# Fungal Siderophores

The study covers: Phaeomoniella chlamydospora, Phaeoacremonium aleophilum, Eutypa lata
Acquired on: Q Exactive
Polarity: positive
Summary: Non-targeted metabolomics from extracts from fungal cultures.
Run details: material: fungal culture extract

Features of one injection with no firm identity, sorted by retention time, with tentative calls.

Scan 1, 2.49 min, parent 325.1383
69.0337   9.74 = C4H5O+
71.0492   5.01 = C4H7O+
81.0335   16.44 = C5H5O+
99.0438   8.65 = C5H7O2+
117.0543   2.68
147.0913   2.05
160.0364   3.63
175.0861   5.36 = C10H11N2O+
191.0810   100.00 = C10H11N2O2+ (piece *n1c(=O)c(=O)[nH]c2cc(C)c(C)cc21)
233.0895   7.14
252.0834   13.72
279.1659   1.86
289.1169   3.31
307.1261   45.78
Result: [M+H]+ of C15H20N2O6, probably Quinoxalinedione + 2Methyl +, Cc1cc2[nH]c(=O)c(=O)n(CC(O)C(O)C(O)CO)c2cc1C. Class: Diazanaphthalenes. Estimated probability 0.84.
Ranked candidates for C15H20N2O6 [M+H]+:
  Quinoxalinedione + 2Methyl +, Cc1cc2[nH]c(=O)c(=O)n(CC(O)C(O)C(O)CO)c2cc1C, p=0.84
  other, p=0.16

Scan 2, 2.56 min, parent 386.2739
87.0441   3.22
89.0595   75.88 = C4H9O2+
103.0747   1.62
131.0697   1.61
133.0856   58.79 = C6H13O3+
147.1010   3.12
177.1116   17.49 = C8H17O4+
191.1118   1.62
191.1264   9.50 = C9H19O4+
195.1222   6.29 = C8H19O5+
221.1370   1.59
239.1479   3.01
341.2162   100.00 = C15H33O8+ (loss of C2H7N)
386.2741   75.29 = C17H40NO8+ (precursor)
Result: Ion formula probably C17H40NO8+. Estimated probability 0.54.
Ranked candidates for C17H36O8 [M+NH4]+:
  CC(C)OCCOCCOCCOCCOCCOCCOCCO, p=0.34
  other, p=0.66

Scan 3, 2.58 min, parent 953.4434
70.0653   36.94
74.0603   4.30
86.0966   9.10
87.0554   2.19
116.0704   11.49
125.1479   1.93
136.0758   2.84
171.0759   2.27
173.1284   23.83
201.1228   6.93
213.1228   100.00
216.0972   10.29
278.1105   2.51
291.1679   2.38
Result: Low-mass fragments fit 173.1284 C8H17N2O2+, 116.0704 C5H10NO2+, 86.0966 C5H12N+, 70.0653 C4H8N+.

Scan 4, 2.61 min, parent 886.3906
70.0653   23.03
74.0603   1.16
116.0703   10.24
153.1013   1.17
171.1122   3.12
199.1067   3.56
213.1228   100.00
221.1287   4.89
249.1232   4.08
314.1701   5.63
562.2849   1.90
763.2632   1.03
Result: Low-mass fragments fit 116.0703 C5H10NO2+, 70.0653 C4H8N+.

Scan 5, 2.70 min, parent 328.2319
89.0597   100.00 = C4H9O2+
133.0859   70.80 = C6H13O3+
159.1502   18.64
310.1705   28.41
Result: [M+NH4]+ of C14H30O7; best candidate, uncertain: COCCOCCOCCOCCOCCOCCOC. Class: Organooxygen compounds. A better scan would help confirm this. Estimated probability 0.50.
Ranked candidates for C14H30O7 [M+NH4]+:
  COCCOCCOCCOCCOCCOCCOC, p=0.50
  other, p=0.50

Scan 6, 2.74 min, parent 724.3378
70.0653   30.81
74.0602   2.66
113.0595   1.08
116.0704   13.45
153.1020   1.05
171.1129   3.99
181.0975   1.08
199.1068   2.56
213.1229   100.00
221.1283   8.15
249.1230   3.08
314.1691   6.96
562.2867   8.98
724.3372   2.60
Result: Low-mass fragments fit 116.0704 C5H10NO2+, 70.0653 C4H8N+.

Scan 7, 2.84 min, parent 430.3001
87.0442   5.53 = C4H7O2+
89.0595   59.18 = C4H9O2+
131.0699   1.46
133.0856   50.15 = C6H13O3+
147.1012   2.05
177.1115   16.00 = C8H17O4+
191.1280   3.46 = C9H19O4+
195.1231   3.20 = C8H19O5+
221.1381   1.20
235.1540   1.88
239.1491   1.90
385.2424   56.88 = C17H37O9+ (loss of C2H7N)
389.1560   7.28
430.3004   100.00 = C19H44NO9+ (precursor)
Result: Ion formula probably C19H44NO9+. Estimated probability 0.68.
Ranked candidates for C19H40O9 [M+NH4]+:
  CC(C)OCCOCCOCCOCCOCCOCCOCCOCCO, p=0.12
  CCCOCCOCCOCCOCCOCCOCCOCCOCCO, p=0.04
  other, p=0.84

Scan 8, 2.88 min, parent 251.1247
123.0802   2.47 = C8H11O+
133.1012   2.35 = C10H13+
139.0749   2.09 = C8H11O2+
145.1010   3.29 = C11H13+
149.0955   2.61 = C10H13O+
163.1112   2.18 = C11H15O+ (loss of CH5NaO3)
179.1062   2.89 = C11H15O2+ (loss of CH5NaO2)
191.1424   2.99
193.0829   5.38 = C9H14NaO3+ (loss of C3H6O)
223.0636   2.77
232.9276   3.76
233.1145   25.56 = C12H18NaO3+ (loss of H2O)
233.1514   8.03
251.1246   100.00 = C12H20NaO4+ (precursor)
Result: Likely formula C12H20O4 ([M+Na]+, ion C12H20NaO4+). Estimated probability 0.84.

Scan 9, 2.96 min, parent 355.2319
59.0495   21.74 = C3H7O+
87.0439   8.11 = C4H7O2+
89.0595   100.00 = C4H9O2+
103.0751   12.78 = C5H11O2+
107.0699   2.99
131.0708   1.76
133.0856   56.20 = C6H13O3+
147.1011   13.49 = C7H15O3+
177.1118   10.58 = C8H17O4+
191.1273   9.64 = C9H19O4+
195.1225   3.04
209.1377   2.51
253.1646   3.02
297.1961   4.34
Result: Tentatively COCCOCCOCCOCCOCCOCCOCCCO or a related isomer (C16H34O8, [M+H]+). Class: Organooxygen compounds. Estimated probability 0.51.
Ranked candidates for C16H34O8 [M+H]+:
  COCCOCCOCCOCCOCCOCCOCCOC, p=0.23
  COCCOCCOCCOCCOCCOCCOCCCO, p=0.05
  other, p=0.72

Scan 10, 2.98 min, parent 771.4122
70.0653   66.94 = C4H8N+
72.0810   4.66 = C4H10N+
86.0968   9.39 = C5H12N+
116.0700   19.51 = C5H10NO2+
157.0969   13.24 = C7H13N2O2+
169.1333   44.29 = C9H17N2O+
185.0917   16.59 = C8H13N2O3+
197.1281   31.23 = C10H17N2O2+
213.1229   100.00 = C10H17N2O3+
284.1609   7.23
300.1550   13.90 = C13H22N3O5+
310.2123   4.52 = C16H28N3O3+
397.2442   11.10 = C19H33N4O5+
771.4039   8.71 = C35H59N6O13+ (precursor)
Result: Composition C35H59N6O13+; not identified further. Class: Carboxylic acids and derivatives. A better scan would help confirm this. Estimated probability 0.97.

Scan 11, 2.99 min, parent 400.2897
59.0495   12.29 = C3H7O+
70.0653   3.38
73.0285   11.59 = C3H5O2+
87.0440   6.15 = C4H7O2+
89.0596   82.76 = C4H9O2+
101.0595   2.45
103.0752   11.21 = C5H11O2+
133.0855   54.30 = C6H13O3+
147.1010   18.24 = C7H15O3+
177.1119   10.57 = C8H17O4+
191.1273   8.09 = C9H19O4+
235.1522   2.52
355.2320   100.00 = C16H35O8+ (loss of C2H7N)
400.2901   84.33 = C18H42NO8+ (precursor)
Result: Ion formula probably C18H42NO8+. Estimated probability 0.51.

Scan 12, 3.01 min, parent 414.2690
70.0653   8.70
83.0491   35.11 = C5H7O+
87.0440   24.19 = C4H7O2+
89.0594   61.28 = C4H9O2+
97.0647   100.00 = C6H9O+
101.0595   95.65 = C5H9O2+
133.0855   50.05 = C6H13O3+
283.1749   35.74 = C12H27O7+
297.1900   10.24 = C13H29O7+
361.2208   47.80 = C18H33O7+ (loss of 2 H2O + NH3)
373.1556   20.52
378.2246   37.96
379.2320   38.57 = C18H35O8+ (loss of H2O + NH3)
396.2373   35.86
Result: Ion formula probably C18H40NO9+. The call may need more than this one scan. Estimated probability 0.52.

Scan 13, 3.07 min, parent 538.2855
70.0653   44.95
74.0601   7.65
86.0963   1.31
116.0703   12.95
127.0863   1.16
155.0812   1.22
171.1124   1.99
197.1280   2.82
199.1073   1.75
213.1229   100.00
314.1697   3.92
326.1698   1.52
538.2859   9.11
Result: Low-mass fragments fit 116.0703 C5H10NO2+, 74.0601 C3H8NO+, 70.0653 C4H8N+.

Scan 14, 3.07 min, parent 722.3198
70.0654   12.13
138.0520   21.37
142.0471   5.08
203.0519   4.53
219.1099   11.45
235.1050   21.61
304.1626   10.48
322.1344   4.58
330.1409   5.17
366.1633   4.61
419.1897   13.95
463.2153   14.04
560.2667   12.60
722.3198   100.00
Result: Losses from the precursor: C6H10O5 to 560.2667. Low-mass fragments fit 70.0654 C4H8N+.

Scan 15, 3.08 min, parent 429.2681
59.0495   3.03
87.0439   8.87 = C4H7O2+
89.0596   100.00 = C4H9O2+
107.0699   2.90
131.0697   3.56
133.0856   70.56 = C6H13O3+
147.1010   2.90
177.1117   23.78 = C8H17O4+
191.1278   2.85
195.1222   2.84
221.1386   4.59 = C10H21O5+
239.1481   4.20 = C10H23O6+
283.1747   4.37 = C12H27O7+
429.2691   36.96 = C19H41O10+ (precursor)
Result: Likely formula C19H40O10 ([M+H]+, ion C19H41O10+). Class: Organooxygen compounds. Estimated probability 0.85.
Ranked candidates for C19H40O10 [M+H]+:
  CC(O)COCCOCCOCCOCCOCCOCCOCCOCCO, p=0.13
  CC(CO)OCCOCCOCCOCCOCCOCCOCCOCCO (in silico), p=0.06
  OCCCOCCOCCOCCOCCOCCOCCOCCOCCO (in silico), p=0.04
  nonaethylene glycol monomethyl ether, COCCOCCOCCOCCOCCOCCOCCOCCOCCO, p=0.04
  other, p=0.73

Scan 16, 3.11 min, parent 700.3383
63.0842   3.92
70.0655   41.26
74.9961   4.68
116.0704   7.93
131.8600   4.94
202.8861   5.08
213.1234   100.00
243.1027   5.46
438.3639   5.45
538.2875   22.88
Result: Losses from the precursor: C6H10O5 to 538.2875. Low-mass fragments fit 116.0704 C5H10NO2+, 70.0655 C4H8N+.

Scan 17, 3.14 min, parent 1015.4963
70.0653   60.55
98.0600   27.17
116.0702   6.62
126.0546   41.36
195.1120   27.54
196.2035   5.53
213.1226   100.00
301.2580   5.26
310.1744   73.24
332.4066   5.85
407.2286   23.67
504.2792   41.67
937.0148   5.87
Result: Low-mass fragments fit 126.0546 C6H8NO2+, 116.0702 C5H10NO2+, 98.0600 C5H8NO+, 70.0653 C4H8N+.

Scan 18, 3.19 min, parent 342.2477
57.9489   8.30
70.0652   19.10
86.0962   11.54
89.0597   100.00 = C4H9O2+
90.0631   41.55
133.0854   69.47 = C6H13O3+
134.0892   15.23
178.1166   10.96
301.1332   54.24
Result: Ion formula probably C15H36NO7+. Another ion of the same compound would help confirm this. Estimated probability 0.72.

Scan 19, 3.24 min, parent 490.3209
59.0495   5.70 = C3H7O+
87.0439   16.03 = C4H7O2+
89.0595   100.00 = C4H9O2+
103.0751   2.96
107.0701   1.96
131.0700   4.21 = C6H11O3+
133.0856   53.08 = C6H13O3+
147.1011   2.71
175.0961   2.07
177.1117   11.97 = C8H17O4+
221.1377   1.58
415.2531   2.24
473.2944   32.98 = C21H45O11+ (loss of NH3)
490.3211   47.73 = C21H48NO11+ (precursor)
Result: [M+NH4]+ of C21H44O11, probably COCCOCCOCCOCCOCCOCCOCCOCCOCCOCCO. Estimated probability 0.72.
Ranked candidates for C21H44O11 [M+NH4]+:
  COCCOCCOCCOCCOCCOCCOCCOCCOCCOCCO, p=0.72
  other, p=0.28

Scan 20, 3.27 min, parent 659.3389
70.0653   99.02 = C4H8N+
72.0810   5.96 = C4H10N+
120.0804   5.28 = C8H10N+
141.1013   1.99
143.1178   2.36
148.0600   2.06
171.1126   6.05 = C8H15N2O2+
217.1335   22.64 = C13H17N2O+
245.1119   100.00 = C10H17N2O5+
268.1648   5.73 = C13H22N3O3+
387.2374   1.77
415.2350   4.68
489.2334   11.66 = C24H33N4O7+
659.3395   18.81 = C32H47N6O9+ (precursor)
Result: Likely CC(NC(=O)C(N)C(C)C)C(=O)N1CCCC1C(=O)NC(Cc1ccccc1)C(=O)N1CCCC1C(=O)NC(CCC(=O)O)C(=O)O or a close isomer (C32H46N6O9, [M+H]+). Class: Carboxylic acids and derivatives. Estimated probability 0.74.
Ranked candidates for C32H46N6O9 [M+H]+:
  CC(NC(=O)C(N)C(C)C)C(=O)N1CCCC1C(=O)NC(Cc1ccccc1)C(=O)N1CCCC1C(=O)NC(CCC(=O)O)C(=O)O, p=0.74
  other, p=0.26

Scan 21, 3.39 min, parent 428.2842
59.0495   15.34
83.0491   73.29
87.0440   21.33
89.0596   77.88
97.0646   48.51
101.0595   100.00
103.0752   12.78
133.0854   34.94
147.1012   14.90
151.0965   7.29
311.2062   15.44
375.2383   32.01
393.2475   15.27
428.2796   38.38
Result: Losses from the precursor: H2O + NH3 to 393.2475. Tentative formulas, best first: C19H42NO9+ (78% of fragment height). Assuming C19H42NO9+: peaks explained: 393.2475 C19H37O8+, 311.2062 C14H31O7+, 151.0965 C6H15O4+, 147.1012 C7H15O3+, 133.0854 C6H13O3+, 103.0752 C5H11O2+, 101.0595 C5H9O2+, 97.0646 C6H9O+, 89.0596 C4H9O2+, 87.0440 C4H7O2+, 83.0491 C5H7O+, 59.0495 C3H7O+.

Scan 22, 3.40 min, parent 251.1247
85.0649   1.40
107.0856   1.08
123.0807   1.05
145.1011   1.49
163.1119   1.71
173.1328   1.13
191.1436   1.37
193.1223   1.06
209.1322   1.01
215.1044   1.14
215.1427   1.75
233.1144   43.63 = C12H18NaO3+ (loss of H2O)
233.1492   4.56
251.1247   100.00 = C12H20NaO4+ (precursor)
Result: Likely formula C12H20O4 ([M+Na]+, ion C12H20NaO4+). Estimated probability 0.82.

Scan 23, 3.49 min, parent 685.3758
70.0653   48.61 = C4H8N+
72.0811   4.45 = C4H10N+
86.0963   78.56 = C5H12N+
102.0547   3.74
185.1646   9.74 = C10H21N2O+
197.1259   2.49
215.1389   46.80 = C10H19N2O3+
231.0758   3.88
231.0970   60.55 = C9H15N2O5+
243.1335   100.00 = C11H19N2O4+
330.1661   4.75 = C14H24N3O6+
356.2174   34.25 = C17H30N3O5+
455.2864   39.01
685.3826   17.33 = C31H53N6O11+ (precursor)
Result: Likely formula C31H52N6O11 ([M+H]+, ion C31H53N6O11+). Class: Carboxylic acids and derivatives. Estimated probability 0.86.

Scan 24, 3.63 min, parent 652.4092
56.0777   4.50
70.0654   21.69
86.0968   6.49
87.0438   10.14 = C4H7O2+
89.0596   100.00 = C4H9O2+
113.8489   4.59
133.0856   48.24 = C6H13O3+
218.7754   4.71
230.7364   5.31
325.1869   6.32
594.9302   5.69
635.3817   6.18 = C28H59O15+ (loss of NH3)
640.5832   5.43
652.4119   17.87 = C28H62NO15+ (precursor)
Result: Ion formula probably C28H62NO15+. Class: Organooxygen compounds. Estimated probability 0.90.

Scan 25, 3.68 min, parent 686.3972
70.0653   100.00 = C4H8N+
86.0964   6.32 = C5H12N+
112.0865   27.51 = C5H10N3+
127.0865   6.82 = C6H11N2O+
140.0822   5.22 = C6H10N3O+
154.0976   6.36 = C7H12N3O+
155.0812   18.18 = C7H11N2O2+
157.1081   15.58 = C6H13N4O+
169.1080   49.41 = C7H13N4O+
197.1033   17.65 = C8H13N4O2+
197.9627   4.33
217.1331   5.90 = C13H17N2O+
229.1539   22.50 = C11H21N2O3+
686.3970   58.89 = C33H52N9O7+ (precursor)
Result: Tentatively CCC(C)C(NC(=O)C1CCCN1C(=O)C(Cc1ccccc1)NC(=O)C1CCCN1C(=O)CNC(=O)C(N)CCCNC(=N)N)C(=O)O or a related isomer (C33H51N9O7, [M+H]+). Class: Polypeptides. Estimated probability 0.59.
Ranked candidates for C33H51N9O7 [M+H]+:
  CCC(C)C(NC(=O)C1CCCN1C(=O)C(Cc1ccccc1)NC(=O)C1CCCN1C(=O)CNC(=O)C(N)CCCNC(=N)N)C(=O)O, p=0.59
  other, p=0.41

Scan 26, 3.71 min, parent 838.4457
70.0653   100.00 = C4H8N+
120.0805   6.52 = C8H10N+
127.0862   7.32 = C6H11N2O+
155.0812   63.57 = C7H11N2O2+
183.1490   59.52 = C10H19N2O+
213.0876   4.67 = C10H9N6+
217.1337   18.66 = C13H17N2O+
230.1131   30.47 = C9H16N3O4+
240.1705   6.23 = C12H22N3O2+
245.1288   7.09 = C14H17N2O2+
252.1337   17.96 = C12H18N3O3+
337.2230   35.64 = C17H29N4O3+
365.2187   21.42 = C19H25N8+
565.7120   4.72
Result: Tentatively CCC(C)C(NC(=O)C1CCCN1C(=O)CNC(=O)C1CCCN1C(=O)C(Cc1ccccc1)NC(=O)C1CCCN1)C(=O)N1CCCC1C(=O)NC(CC(N)=O)C(=O)O or a related isomer (C41H59N9O10, [M+H]+). Class: Peptidomimetics. Estimated probability 0.51.
Ranked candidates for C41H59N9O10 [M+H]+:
  CCC(C)C(NC(=O)C1CCCN1C(=O)CNC(=O)C1CCCN1C(=O)C(Cc1ccccc1)NC(=O)C1CCCN1)C(=O)N1CCCC1C(=O)NC(CC(N)=O)C(=O)O, p=0.42
  CC(C)CC(NC(=O)C1CCCN1C(=O)CNC(=O)C1CCCN1C(=O)C(Cc1ccccc1)NC(=O)C1CCCN1)C(=O)N1CCCC1C(=O)NC(CC(N)=O)C(=O)O (in silico), p=0.03
  other, p=0.55

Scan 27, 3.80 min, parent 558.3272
70.0653   46.12 = C4H8N+
72.0809   5.83 = C4H10N+
98.0598   4.13 = C5H8NO+
120.0807   1.27
126.0547   5.43 = C6H8NO2+
166.0861   1.29
167.1176   1.12
171.1489   3.23
195.1121   3.14
199.1434   2.35
263.1383   37.92 = C14H19N2O3+
360.1911   100.00 = C19H26N3O4+
558.3291   10.35 = C29H44N5O6+ (precursor)
Result: Likely CC(C)C(N)C(=O)NC(C(=O)N1CCCC1C(=O)N1CCCC1C(=O)NC(Cc1ccccc1)C(=O)O)C(C)C or a close isomer (C29H43N5O6, [M+H]+). Class: Polypeptides. Estimated probability 0.78.
Ranked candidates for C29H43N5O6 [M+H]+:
  CC(C)C(N)C(=O)NC(C(=O)N1CCCC1C(=O)N1CCCC1C(=O)NC(Cc1ccccc1)C(=O)O)C(C)C, p=0.78
  other, p=0.22

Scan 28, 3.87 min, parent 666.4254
59.0494   3.14
73.0649   2.35
87.0439   18.47 = C4H7O2+
89.0596   100.00 = C4H9O2+
107.0701   1.75
117.0908   1.51
131.0699   4.58 = C6H11O3+
133.0856   52.64 = C6H13O3+
147.1015   1.13
175.0959   2.18
177.1118   9.77 = C8H17O4+
447.3459   1.37
649.3989   4.04 = C29H61O15+ (loss of NH3)
666.4262   17.05 = C29H64NO15+ (precursor)
Result: Likely formula C29H60O15 ([M+NH4]+, ion C29H64NO15+). Estimated probability 0.83.
Ranked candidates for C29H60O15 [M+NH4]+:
  COCCOCCOCCOCCOCCOCCOCCOCCOCCOCCOCCOCCOCCOCCO, p=0.16
  OCCOCCOCCOCCOCCOCCOCCCOCCOCCOCCOCCOCCOCCOCCO (in silico), p=0.06
  other, p=0.78

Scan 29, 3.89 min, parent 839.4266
70.0653   100.00 = C4H8N+
120.0805   6.61 = C8H10N+
127.0864   9.14 = C6H11N2O+
155.0811   72.61 = C7H11N2O2+
183.1486   56.25 = C10H19N2O+
211.1443   2.14
217.1327   22.17 = C13H17N2O+
231.0969   35.64 = C9H15N2O5+
240.1702   9.32 = C12H22N3O2+
245.1284   12.60 = C14H17N2O2+
252.1338   15.88 = C12H18N3O3+
337.2222   36.67
337.2598   2.03
365.2171   18.62
Result: Ion formula probably C41H59N8O11+. Estimated probability 0.61.
Ranked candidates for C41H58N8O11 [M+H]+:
  CCC(C)C(NC(=O)C1CCCN1C(=O)CNC(=O)C1CCCN1C(=O)C(Cc1ccccc1)NC(=O)C1CCCN1)C(=O)N1CCCC1C(=O)NC(CC(=O)O)C(=O)O (in silico), p=0.13
  other, p=0.87
